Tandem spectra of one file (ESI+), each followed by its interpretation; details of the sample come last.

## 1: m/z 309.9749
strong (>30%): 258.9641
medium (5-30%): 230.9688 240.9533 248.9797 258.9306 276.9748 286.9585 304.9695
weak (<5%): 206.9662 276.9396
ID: Likely inorganic or metal-containing ion. (p = 0.80). RT = 0.6 min

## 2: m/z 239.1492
strong (>30%): 89.0599 [C4H9O2+] 133.0861
medium (5-30%): 105.0700 [C8H9+] 119.0855 [C9H11+] 133.1008 147.1171 161.0965 175.1122 179.1075 193.1228 221.1171 239.1477 [C10H23O6+ (precursor)]
weak (<5%): 95.0857 [C7H11+] 107.0856 [C8H11+] 109.0652 [C7H9O+] 151.0965 [C6H15O4+ (C4H8O2 lost)] 165.0913 221.1539
ID: [M+H]+ of C10H22O6; a weak lead is pentaethylene glycol, OCCOCCOCCOCCOCCO or something close to it. A better scan would help confirm this. (p = 0.60). RT = 0.5 min.
Possible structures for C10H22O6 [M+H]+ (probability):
  pentaethylene glycol, OCCOCCOCCOCCOCCO 38%
  other 62%

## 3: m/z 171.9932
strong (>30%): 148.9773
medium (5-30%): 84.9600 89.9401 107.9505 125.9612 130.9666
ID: Likely inorganic or metal-containing ion. (p = 0.80). RT = 0.5 min

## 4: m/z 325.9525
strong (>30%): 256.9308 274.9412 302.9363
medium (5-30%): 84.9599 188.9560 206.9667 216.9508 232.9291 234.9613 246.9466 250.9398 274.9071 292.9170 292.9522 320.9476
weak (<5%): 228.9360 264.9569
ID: Likely inorganic or metal-containing ion. (p = 0.80). RT = 0.6 min

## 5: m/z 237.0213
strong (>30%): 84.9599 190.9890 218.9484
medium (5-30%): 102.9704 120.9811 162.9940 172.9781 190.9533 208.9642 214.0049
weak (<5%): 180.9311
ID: Likely inorganic or metal-containing ion. A better scan would help confirm this. (p = 0.78). RT = 0.6 min

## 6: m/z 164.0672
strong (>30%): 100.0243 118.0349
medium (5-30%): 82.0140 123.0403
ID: Reads as magnesium adduct ion (MgC6H10N3O+). (p = 0.56). RT = 0.6 min

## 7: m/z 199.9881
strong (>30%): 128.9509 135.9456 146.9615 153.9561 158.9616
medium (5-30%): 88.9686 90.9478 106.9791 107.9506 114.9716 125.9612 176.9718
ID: Likely inorganic or metal-containing ion. (p = 0.80). RT = 0.5 min

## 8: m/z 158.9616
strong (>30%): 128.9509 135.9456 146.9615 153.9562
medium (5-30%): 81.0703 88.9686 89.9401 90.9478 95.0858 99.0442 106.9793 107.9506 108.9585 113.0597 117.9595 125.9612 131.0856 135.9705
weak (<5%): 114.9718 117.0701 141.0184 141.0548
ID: Likely inorganic or metal-containing ion. (p = 0.80). RT = 0.5 min

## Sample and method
Source given for the study: environmental samples
MS platform: Q Exactive
Material: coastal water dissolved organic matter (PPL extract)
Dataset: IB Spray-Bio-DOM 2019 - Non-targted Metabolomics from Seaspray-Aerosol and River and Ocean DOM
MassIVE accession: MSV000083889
